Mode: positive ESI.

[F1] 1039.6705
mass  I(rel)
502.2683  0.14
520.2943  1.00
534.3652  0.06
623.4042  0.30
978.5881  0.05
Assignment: Best ion formula, uncertain: C52H101N2O14P2+. This scan alone may not settle the call. Some main peaks are unassigned, so the spectrum may be mixed. Retention time: 423 s.

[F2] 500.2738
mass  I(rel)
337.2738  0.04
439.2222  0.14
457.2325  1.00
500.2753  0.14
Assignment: A weak lead: LPE 18:2, C23H44NO7P, [M+Na]+. Estimated probability 0.52. Retention time: 425 s.
Peak assignments: 337.2738: C21H37O3+; 439.2222: C21H37NaO6P+ loss of C2H7NO; 457.2325: C21H39NaO7P+ loss of C2H5N; 500.2753: C23H44NNaO7P+ precursor

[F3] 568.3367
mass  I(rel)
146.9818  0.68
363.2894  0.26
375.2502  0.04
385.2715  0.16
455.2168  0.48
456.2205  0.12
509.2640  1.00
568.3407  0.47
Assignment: Likely the lipid LPC 20:3 (C28H52NO7P, [M+Na]+). This scan alone may not settle the call. Estimated probability 0.87. Retention time: 428 s.
Peak assignments: 146.9818: C2H5NaO4P+; 363.2894: C23H39O3+; 375.2502: C21H36NaO4+; 455.2168: C21H37NaO7P+; 509.2640: C25H43NaO7P+ loss of C3H9N; 568.3407: C28H52NNaO7P+ precursor

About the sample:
Acquired on: LTQ Velos ETD
Study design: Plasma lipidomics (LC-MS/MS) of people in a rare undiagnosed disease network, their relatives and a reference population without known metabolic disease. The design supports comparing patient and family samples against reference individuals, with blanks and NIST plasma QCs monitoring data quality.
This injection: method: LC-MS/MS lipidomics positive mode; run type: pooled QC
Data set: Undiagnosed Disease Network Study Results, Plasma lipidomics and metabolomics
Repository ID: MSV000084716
